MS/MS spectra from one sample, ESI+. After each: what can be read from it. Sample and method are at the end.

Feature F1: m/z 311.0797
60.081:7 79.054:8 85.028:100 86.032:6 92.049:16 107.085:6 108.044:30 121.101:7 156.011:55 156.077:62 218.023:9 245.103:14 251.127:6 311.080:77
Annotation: Tentatively Sulfadimethoxine, COc1cc(NS(=O)(=O)c2ccc(N)cc2)nc(OC)n1 (C12H14N4O4S, [M+H]+). Class: Benzene and substituted derivatives. It comes off at 216 s.
Possible structures for C12H14N4O4S [M+H]+ (probability): Sulfadimethoxine, COc1cc(NS(=O)(=O)c2ccc(N)cc2)nc(OC)n1 (0.59); sulphamoprine, COc1cc(OC)nc(NS(=O)(=O)c2ccc(N)cc2)n1 (0.15); Sulfadoxine, COc1ncnc(NS(=O)(=O)c2ccc(N)cc2)c1OC (0.10); not listed (0.16)
Annotated peaks: m/z 311.080 C12H15N4O4S+ (precursor); m/z 245.103 C12H13N4O2+ (loss of H2O2S); m/z 218.023 C6H8N3O4S+ (loss of C6H7N); m/z 156.077 C6H10N3O2+; m/z 156.011 C6H6NO2S+; m/z 121.101 C9H13+; m/z 108.044 C6H6NO+; m/z 107.085 C8H11+; m/z 92.049 C6H6N+; m/z 85.028 C4H5O2+; m/z 79.054 C6H7+; m/z 60.081 C3H10N+

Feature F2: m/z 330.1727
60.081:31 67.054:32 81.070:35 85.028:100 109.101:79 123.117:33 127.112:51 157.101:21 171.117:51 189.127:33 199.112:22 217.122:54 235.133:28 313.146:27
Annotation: Ion formula probably C16H28NO4S+. A better scan would help confirm this. It comes off at 217 s.
Annotated peaks: m/z 313.146 C16H25O4S+ (loss of NH3); m/z 235.133 C14H19O3+ (loss of C2H9NOS); m/z 217.122 C14H17O2+; m/z 199.112 C14H15O+; m/z 189.127 C13H17O+; m/z 171.117 C13H15+; m/z 157.101 C12H13+; m/z 127.112 C8H15O+; m/z 123.117 C9H15+; m/z 109.101 C8H13+; m/z 85.028 C4H5O2+; m/z 81.070 C6H9+; m/z 67.054 C5H7+; m/z 60.081 C3H10N+

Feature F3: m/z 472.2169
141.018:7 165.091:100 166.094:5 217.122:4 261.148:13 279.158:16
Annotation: [M+NH4]+ of C22H30O10; probably alpha-CEHC glucuronide, Cc1c(C)c2c(c(C)c1OC1OC(C(=O)O)C(O)C(O)C1O)CCC(C)(CCC(=O)O)O2 or a near isomer. Class: Organooxygen compounds. It comes off at 218 s.
Possible structures for C22H30O10 [M+NH4]+ (probability): alpha-CEHC glucuronide, Cc1c(C)c2c(c(C)c1OC1OC(C(=O)O)C(O)C(O)C1O)CCC(C)(CCC(=O)O)O2 (0.36); not listed (0.64)
Annotated peaks: m/z 279.158 C16H23O4+; m/z 261.148 C16H21O3+; m/z 217.122 C14H17O2+; m/z 165.091 C10H13O2+; m/z 141.018 C6H5O4+

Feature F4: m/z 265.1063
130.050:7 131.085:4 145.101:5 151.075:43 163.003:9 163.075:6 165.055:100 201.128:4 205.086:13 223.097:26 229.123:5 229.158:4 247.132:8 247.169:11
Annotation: Ion formula probably C14H17O5+. A better scan would help confirm this. It comes off at 219 s.
Annotated peaks: m/z 223.097 C12H15O4+ (loss of C2H2O); m/z 205.086 C12H13O3+ (loss of C2H4O2); m/z 165.055 C9H9O3+; m/z 163.075 C10H11O2+; m/z 151.075 C9H11O2+; m/z 145.101 C11H13+; m/z 131.085 C10H11+

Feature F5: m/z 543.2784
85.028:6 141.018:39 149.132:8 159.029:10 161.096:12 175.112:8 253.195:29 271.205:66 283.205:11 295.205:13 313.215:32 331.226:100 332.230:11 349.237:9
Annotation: Tentatively Cortolone-3-glucuronide, CC12CC(OC3OC(C(=O)O)C(O)C(O)C3O)CCC1CCC1C2C(=O)CC2(C)C1CCC2(O)C(O)CO or a related isomer (C27H42O11, [M+H]+). Class: Steroids and steroid derivatives. It comes off at 221 s.
Possible structures for C27H42O11 [M+H]+ (probability): CC12CCC(OC3OC(C(=O)O)C(O)C(O)C3O)CC1CCC1C2C(=O)CC2(C)C1CCC2(O)C(O)CO (0.16); Cortolone-3-glucuronide, CC12CC(OC3OC(C(=O)O)C(O)C(O)C3O)CCC1CCC1C2C(=O)CC2(C)C1CCC2(O)C(O)CO (0.07); CC12CCC(O)CC1CCC1C2C(O)CC2(C)C1CCC2(O)C(=O)COC1OC(C(=O)O)C(O)C(O)C1O (0.04); not listed (0.73)
Annotated peaks: m/z 349.237 C21H33O4+; m/z 331.226 C21H31O3+; m/z 313.215 C21H29O2+; m/z 295.205 C21H27O+; m/z 283.205 C20H27O+; m/z 271.205 C19H27O+; m/z 253.195 C19H25+; m/z 175.112 C12H15O+; m/z 161.096 C11H13O+; m/z 159.029 C6H7O5+; m/z 149.132 C11H17+; m/z 141.018 C6H5O4+; m/z 85.028 C4H5O2+

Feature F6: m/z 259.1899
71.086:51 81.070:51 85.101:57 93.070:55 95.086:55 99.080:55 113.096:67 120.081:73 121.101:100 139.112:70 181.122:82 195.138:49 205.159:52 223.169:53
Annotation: Mass differences fit 2 H2O to 223.169, 3 H2O to 205.159. By mass alone: 139.112 C9H15O+, 120.081 C8H10N+, 113.096 C7H13O+, 99.080 C6H11O+, 95.086 C7H11+, 85.101 C6H13+, 81.070 C6H9+, 71.086 C5H11+. Possible markers: 120.081 (phenylalanine immonium). It comes off at 225 s.

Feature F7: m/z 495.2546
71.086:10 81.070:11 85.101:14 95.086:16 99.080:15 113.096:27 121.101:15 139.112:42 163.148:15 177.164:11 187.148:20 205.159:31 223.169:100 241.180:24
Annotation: Candidate ion formulas, none certain: C21H39N2O11+ (score 0.41, explains 100%). By mass alone: 163.148 C12H19+, 139.112 C9H15O+, 121.101 C9H13+, 113.096 C7H13O+, 99.080 C6H11O+, 95.086 C7H11+, 85.101 C6H13+, 81.070 C6H9+, 71.086 C5H11+. It comes off at 227 s.

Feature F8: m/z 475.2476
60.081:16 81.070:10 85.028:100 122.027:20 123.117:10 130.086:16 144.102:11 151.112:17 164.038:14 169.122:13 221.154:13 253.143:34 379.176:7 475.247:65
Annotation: C22H39N2O7S+; most likely C22H38N2O7S as [M+H]+. No structure assigned. A better scan would help confirm this. It comes off at 228 s.
Possible structures for C22H38N2O7S [M+H]+ (probability): CCCCCC=CC(CC(=O)OC(CC(=O)[O-])C[N+](C)(C)C)SCC(NC(C)=O)C(=O)O (in silico) (0.11); not listed (0.89)
Annotated peaks: m/z 475.247 C22H39N2O7S+ (precursor); m/z 253.143 C14H21O4+; m/z 221.154 C14H21O2+; m/z 169.122 C10H17O2+; m/z 164.038 C5H10NO3S+; m/z 151.112 C10H15O+; m/z 144.102 C7H14NO2+; m/z 130.086 C6H12NO2+; m/z 123.117 C9H15+; m/z 122.027 C3H8NO2S+; m/z 85.028 C4H5O2+; m/z 81.070 C6H9+; m/z 60.081 C3H10N+

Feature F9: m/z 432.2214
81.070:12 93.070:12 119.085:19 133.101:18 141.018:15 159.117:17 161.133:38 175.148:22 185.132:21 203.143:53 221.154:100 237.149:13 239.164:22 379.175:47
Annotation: C20H34NO9+; most likely C20H30O9 as [M+NH4]+. No structure assigned. It comes off at 228 s.
Annotated peaks: m/z 379.175 C20H27O7+ (loss of 2 H2O + NH3); m/z 239.164 C14H23O3+; m/z 237.149 C14H21O3+; m/z 221.154 C14H21O2+; m/z 203.143 C14H19O+; m/z 185.132 C14H17+; m/z 175.148 C13H19+; m/z 161.133 C12H17+; m/z 159.117 C12H15+; m/z 141.018 C6H5O4+; m/z 133.101 C10H13+; m/z 119.085 C9H11+; m/z 93.070 C7H9+; m/z 81.070 C6H9+

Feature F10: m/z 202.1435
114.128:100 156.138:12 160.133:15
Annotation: [M+H]+ of C10H19NO3, probably N-Acetylaminooctanoic acid, CCCCCCC(NC(C)=O)C(=O)O. It comes off at 229 s.
Possible structures for C10H19NO3 [M+H]+ (probability): N-Acetylaminooctanoic acid, CCCCCCC(NC(C)=O)C(=O)O (0.73); not listed (0.27)
Annotated peaks: m/z 160.133 C8H18NO2+ (loss of C2H2O); m/z 156.138 C9H18NO+ (loss of CH2O2); m/z 114.128 C7H16N+ (loss of C3H4O3)

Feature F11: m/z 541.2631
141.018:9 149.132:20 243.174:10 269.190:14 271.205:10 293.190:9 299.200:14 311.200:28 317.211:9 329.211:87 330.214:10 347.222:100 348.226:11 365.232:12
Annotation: Tentatively CC12CCC(OC3OC(C(=O)O)C(O)C(O)C3O)CC1CCC1C2C(=O)CC2(C)C1CCC2(O)C(=O)CO or a related isomer (C27H40O11, [M+H]+). It comes off at 229 s.
Possible structures for C27H40O11 [M+H]+ (probability): CC12CCC(OC3OC(C(=O)O)C(O)C(O)C3O)CC1CCC1C2C(=O)CC2(C)C1CCC2(O)C(=O)CO (0.33); CC12CCC(O)CC1CCC1C2C(=O)CC2(C)C1CCC2(O)C(=O)COC1OC(C(=O)O)C(O)C(O)C1O (0.23); not listed (0.44)
Annotated peaks: m/z 365.232 C21H33O5+; m/z 347.222 C21H31O4+; m/z 329.211 C21H29O3+; m/z 317.211 C20H29O3+; m/z 311.200 C21H27O2+; m/z 299.200 C20H27O2+; m/z 293.190 C21H25O+; m/z 271.205 C19H27O+; m/z 269.190 C19H25O+; m/z 243.174 C17H23O+; m/z 149.132 C11H17+; m/z 141.018 C6H5O4+

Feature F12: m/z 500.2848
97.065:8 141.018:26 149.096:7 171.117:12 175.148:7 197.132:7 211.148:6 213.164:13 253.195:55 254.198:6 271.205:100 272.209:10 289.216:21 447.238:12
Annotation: Tentatively 11-beta-hydroxyandrosterone-3-glucuronide, CC12CC(O)C3C(CCC4CC(OC5OC(C(=O)O)C(O)C(O)C5O)CCC43C)C1CCC2=O or a related isomer (C25H38O9, [M+NH4]+). Class: Steroids and steroid derivatives. It comes off at 230 s.
Possible structures for C25H38O9 [M+NH4]+ (probability): 11-beta-hydroxyandrosterone-3-glucuronide, CC12CC(O)C3C(CCC4CC(OC5OC(C(=O)O)C(O)C(O)C5O)CCC43C)C1CCC2=O (0.41); CC12CCC3C(CCC4CC(OC5OC(C(=O)O)C(O)C(O)C5O)CC(O)C43C)C1CCC2=O (0.07); not listed (0.52)
Annotated peaks: m/z 447.238 C25H35O7+ (loss of 2 H2O + NH3); m/z 289.216 C19H29O2+; m/z 271.205 C19H27O+; m/z 253.195 C19H25+; m/z 213.164 C16H21+; m/z 211.148 C16H19+; m/z 197.132 C15H17+; m/z 175.148 C13H19+; m/z 171.117 C13H15+; m/z 149.096 C10H13O+; m/z 141.018 C6H5O4+; m/z 97.065 C6H9O+

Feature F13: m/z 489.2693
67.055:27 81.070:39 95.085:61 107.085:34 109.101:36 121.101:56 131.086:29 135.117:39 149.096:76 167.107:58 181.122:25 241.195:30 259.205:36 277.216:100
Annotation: C24H41O10+; most likely C24H40O10 as [M+H]+. No structure assigned. It comes off at 234 s.
Annotated peaks: m/z 277.216 C18H29O2+; m/z 259.205 C18H27O+; m/z 241.195 C18H25+; m/z 181.122 C11H17O2+; m/z 167.107 C10H15O2+; m/z 149.096 C10H13O+; m/z 135.117 C10H15+; m/z 131.086 C10H11+; m/z 121.101 C9H13+; m/z 109.101 C8H13+; m/z 107.085 C8H11+; m/z 95.085 C7H11+; m/z 81.070 C6H9+; m/z 67.055 C5H7+

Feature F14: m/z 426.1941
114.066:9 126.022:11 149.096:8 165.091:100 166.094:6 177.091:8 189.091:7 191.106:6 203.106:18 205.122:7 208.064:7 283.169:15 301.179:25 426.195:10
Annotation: C21H32NO6S+; most likely C21H31NO6S as [M+H]+. No structure assigned. It comes off at 235 s.
Annotated peaks: m/z 426.195 C21H32NO6S+ (precursor); m/z 301.179 C19H25O3+; m/z 283.169 C19H23O2+; m/z 208.064 C7H14NO4S+; m/z 205.122 C13H17O2+; m/z 203.106 C13H15O2+; m/z 191.106 C12H15O2+; m/z 189.091 C12H13O2+; m/z 177.091 C11H13O2+; m/z 165.091 C10H13O2+; m/z 149.096 C10H13O+; m/z 126.022 C2H8NO3S+

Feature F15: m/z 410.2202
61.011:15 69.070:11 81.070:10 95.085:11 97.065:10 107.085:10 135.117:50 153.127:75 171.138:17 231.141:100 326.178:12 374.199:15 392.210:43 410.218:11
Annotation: C18H36NO7S+; most likely C18H35NO7S as [M+H]+. No structure assigned. It comes off at 237 s.
Annotated peaks: m/z 410.218 C18H36NO7S+ (precursor); m/z 392.210 C18H34NO6S+ (loss of H2O); m/z 374.199 C18H32NO5S+ (loss of 2 H2O); m/z 326.178 C17H28NO3S+ (loss of CH8O4); m/z 231.141 C12H23O2S+; m/z 171.138 C10H19O2+; m/z 153.127 C10H17O+; m/z 135.117 C10H15+; m/z 107.085 C8H11+; m/z 97.065 C6H9O+; m/z 95.085 C7H11+; m/z 81.070 C6H9+; m/z 69.070 C5H9+; m/z 61.011 C2H5S+

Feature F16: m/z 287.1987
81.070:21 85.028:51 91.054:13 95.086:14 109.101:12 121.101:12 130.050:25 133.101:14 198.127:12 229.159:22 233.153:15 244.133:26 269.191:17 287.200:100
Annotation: Ion formula probably C19H27O2+. It comes off at 239 s.
Annotated peaks: m/z 287.200 C19H27O2+ (precursor); m/z 233.153 C15H21O2+ (loss of C4H6); m/z 229.159 C16H21O+ (loss of C3H6O); m/z 133.101 C10H13+; m/z 121.101 C9H13+; m/z 109.101 C8H13+; m/z 95.086 C7H11+; m/z 91.054 C7H7+; m/z 85.028 C4H5O2+; m/z 81.070 C6H9+

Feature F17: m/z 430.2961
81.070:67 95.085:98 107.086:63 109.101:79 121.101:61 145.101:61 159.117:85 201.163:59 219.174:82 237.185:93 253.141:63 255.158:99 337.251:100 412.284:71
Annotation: Tentatively glycohyocholic acid, CC(CCC(=O)NCC(=O)O)C1CCC2C3C(O)C(O)C4CC(O)CCC4(C)C3CCC12C (C26H43NO6, [M+H-2H2O]+). A better scan would help confirm this. It comes off at 239 s.
Possible structures for C26H43NO6 [M+H-2H2O]+ (probability): glycohyocholic acid, CC(CCC(=O)NCC(=O)O)C1CCC2C3C(O)C(O)C4CC(O)CCC4(C)C3CCC12C (0.68); not listed (0.32)
Annotated peaks: m/z 412.284 C26H38NO3+ (loss of H2O); m/z 337.251 C24H33O+ (loss of C2H7NO3); m/z 237.185 C15H25O2+; m/z 219.174 C15H23O+; m/z 201.163 C15H21+; m/z 159.117 C12H15+; m/z 145.101 C11H13+; m/z 121.101 C9H13+; m/z 109.101 C8H13+; m/z 107.086 C8H11+; m/z 95.085 C7H11+; m/z 81.070 C6H9+

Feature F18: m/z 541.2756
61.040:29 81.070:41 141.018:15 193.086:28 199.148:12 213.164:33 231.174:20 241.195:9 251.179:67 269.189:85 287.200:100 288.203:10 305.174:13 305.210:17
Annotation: Candidate ion formulas, none certain: C26H41N2O10+ (score 0.33, explains 100%). By mass alone: 81.070 C6H9+. It comes off at 240 s.

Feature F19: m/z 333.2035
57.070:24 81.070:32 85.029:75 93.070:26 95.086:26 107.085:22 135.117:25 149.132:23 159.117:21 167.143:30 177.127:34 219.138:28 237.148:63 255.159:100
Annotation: Ion formula probably C18H30NaO4+. Another ion of the same compound would help confirm this. It comes off at 241 s.
Annotated peaks: m/z 255.159 C14H23O4+ (loss of C4H7Na); m/z 237.148 C14H21O3+ (loss of C4H9NaO); m/z 219.138 C14H19O2+; m/z 177.127 C12H17O+; m/z 167.143 C11H19O+; m/z 159.117 C12H15+; m/z 149.132 C11H17+; m/z 135.117 C10H15+; m/z 107.085 C8H11+; m/z 95.086 C7H11+; m/z 93.070 C7H9+; m/z 85.029 C4H5O2+; m/z 81.070 C6H9+; m/z 57.070 C4H9+

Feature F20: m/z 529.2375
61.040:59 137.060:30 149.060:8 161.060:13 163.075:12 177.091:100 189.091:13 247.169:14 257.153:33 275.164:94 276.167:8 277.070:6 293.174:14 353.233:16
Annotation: Candidate ion formulas, none certain: C24H37N2O11+ (score 0.16, explains 98%). It comes off at 246 s.

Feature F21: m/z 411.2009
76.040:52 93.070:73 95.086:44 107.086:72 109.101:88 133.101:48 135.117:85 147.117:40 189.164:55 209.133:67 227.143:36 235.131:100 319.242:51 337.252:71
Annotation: The ion is C21H31O8+. Another ion of the same compound would help confirm this. It comes off at 247 s.
Annotated peaks: m/z 227.143 C16H19O+; m/z 209.133 C16H17+; m/z 189.164 C14H21+; m/z 147.117 C11H15+; m/z 135.117 C10H15+; m/z 133.101 C10H13+; m/z 109.101 C8H13+; m/z 107.086 C8H11+; m/z 95.086 C7H11+; m/z 93.070 C7H9+

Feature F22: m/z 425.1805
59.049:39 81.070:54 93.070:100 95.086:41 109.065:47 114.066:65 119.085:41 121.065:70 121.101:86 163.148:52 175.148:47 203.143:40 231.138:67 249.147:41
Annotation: Ion formula probably C21H29O9+. It comes off at 250 s.
Annotated peaks: m/z 249.147 C15H21O3+; m/z 231.138 C15H19O2+; m/z 203.143 C14H19O+; m/z 175.148 C13H19+; m/z 163.148 C12H19+; m/z 121.101 C9H13+; m/z 121.065 C8H9O+; m/z 119.085 C9H11+; m/z 109.065 C7H9O+; m/z 95.086 C7H11+; m/z 93.070 C7H9+; m/z 81.070 C6H9+; m/z 59.049 C3H7O+

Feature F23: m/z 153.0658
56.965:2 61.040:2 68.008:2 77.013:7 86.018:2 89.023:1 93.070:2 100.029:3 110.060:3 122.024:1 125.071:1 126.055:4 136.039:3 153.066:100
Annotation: [M+H]+ of C7H8N2O2, probably N1-Methyl-2-pyridone-5-carboxamide, Cn1cc(C(N)=O)ccc1=O. It comes off at 251 s.
Possible structures for C7H8N2O2 [M+H]+ (probability): N1-Methyl-2-pyridone-5-carboxamide, Cn1cc(C(N)=O)ccc1=O (0.86); not listed (0.14)
Annotated peaks: m/z 153.066 C7H9N2O2+ (precursor); m/z 136.039 C7H6NO2+ (loss of NH3); m/z 126.055 C6H8NO2+ (loss of HCN); m/z 125.071 C6H9N2O+ (loss of CO); m/z 122.024 C6H4NO2+ (loss of CH5N); m/z 110.060 C6H8NO+ (loss of HNCO); m/z 77.013 C4HN2+ (loss of C3H8O2)

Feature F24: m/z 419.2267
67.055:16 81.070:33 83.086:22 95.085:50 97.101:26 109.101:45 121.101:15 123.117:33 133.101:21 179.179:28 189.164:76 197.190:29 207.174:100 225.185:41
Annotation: C20H35O9+; most likely C20H34O9 as [M+H]+. No structure assigned. It comes off at 253 s.
Annotated peaks: m/z 225.185 C14H25O2+; m/z 207.174 C14H23O+; m/z 197.190 C13H25O+; m/z 189.164 C14H21+; m/z 179.179 C13H23+; m/z 133.101 C10H13+; m/z 123.117 C9H15+; m/z 121.101 C9H13+; m/z 109.101 C8H13+; m/z 97.101 C7H13+; m/z 95.085 C7H11+; m/z 83.086 C6H11+; m/z 81.070 C6H9+; m/z 67.055 C5H7+

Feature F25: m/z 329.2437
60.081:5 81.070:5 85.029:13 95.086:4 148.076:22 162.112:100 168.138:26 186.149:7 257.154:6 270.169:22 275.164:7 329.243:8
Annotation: Ion formula probably C17H33N2O4+. It comes off at 254 s.
Possible structures for C17H32N2O4 [M+H]+ (probability): C[N+](C)(C)CC(CC(=O)[O-])OC(=O)CC1(CCN)CCCCC1 (in silico) (0.09); CCCCCCCC(=N)CC(=O)OC(CC(=O)[O-])C[N+](C)(C)C (in silico) (0.05); not listed (0.86)
Annotated peaks: m/z 329.243 C17H33N2O4+ (precursor); m/z 270.169 C14H24NO4+ (loss of C3H9N); m/z 186.149 C10H20NO2+; m/z 168.138 C10H18NO+; m/z 162.112 C7H16NO3+; m/z 148.076 C9H10NO+; m/z 95.086 C7H11+; m/z 85.029 C4H5O2+; m/z 81.070 C6H9+; m/z 60.081 C3H10N+

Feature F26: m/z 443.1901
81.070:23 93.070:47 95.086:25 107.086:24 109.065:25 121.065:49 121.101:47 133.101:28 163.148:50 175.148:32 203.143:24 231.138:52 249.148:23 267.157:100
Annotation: Ion formula probably C21H31O10+. Another ion of the same compound would help confirm this. It comes off at 256 s.
Annotated peaks: m/z 249.148 C15H21O3+; m/z 231.138 C15H19O2+; m/z 203.143 C14H19O+; m/z 175.148 C13H19+; m/z 163.148 C12H19+; m/z 133.101 C10H13+; m/z 121.101 C9H13+; m/z 121.065 C8H9O+; m/z 109.065 C7H9O+; m/z 107.086 C8H11+; m/z 95.086 C7H11+; m/z 93.070 C7H9+; m/z 81.070 C6H9+

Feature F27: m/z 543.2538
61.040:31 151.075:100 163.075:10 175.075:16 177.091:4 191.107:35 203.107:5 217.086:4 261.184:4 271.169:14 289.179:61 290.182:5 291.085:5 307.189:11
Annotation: Candidate ion formulas, none certain: C25H39N2O11+ (score 0.40, explains 91%). It comes off at 257 s.

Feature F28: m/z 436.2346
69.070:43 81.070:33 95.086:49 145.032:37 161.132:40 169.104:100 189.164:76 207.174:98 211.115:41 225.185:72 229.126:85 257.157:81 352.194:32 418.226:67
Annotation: Candidate ion formulas, none certain: C20H38NO7S+ (score 0.18, explains 100%). Mass differences fit H2O to 418.226. By mass alone: 161.132 C12H17+, 95.086 C7H11+, 81.070 C6H9+, 69.070 C5H9+. It comes off at 257 s.

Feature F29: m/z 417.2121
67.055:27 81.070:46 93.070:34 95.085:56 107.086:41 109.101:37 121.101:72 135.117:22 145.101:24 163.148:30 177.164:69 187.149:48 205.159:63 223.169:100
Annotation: Ion formula probably C20H33O9+. It comes off at 258 s.
Annotated peaks: m/z 223.169 C14H23O2+; m/z 205.159 C14H21O+; m/z 187.149 C14H19+; m/z 177.164 C13H21+; m/z 163.148 C12H19+; m/z 145.101 C11H13+; m/z 135.117 C10H15+; m/z 121.101 C9H13+; m/z 109.101 C8H13+; m/z 107.086 C8H11+; m/z 95.085 C7H11+; m/z 93.070 C7H9+; m/z 81.070 C6H9+; m/z 67.055 C5H7+

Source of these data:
Organism: Homo sapiens
MS platform: Q Exactive
Material: urine
Method: C18 RP-UHPLC, positive mode, Q Exactive
Title: IIN - Seed Urine Data
MassIVE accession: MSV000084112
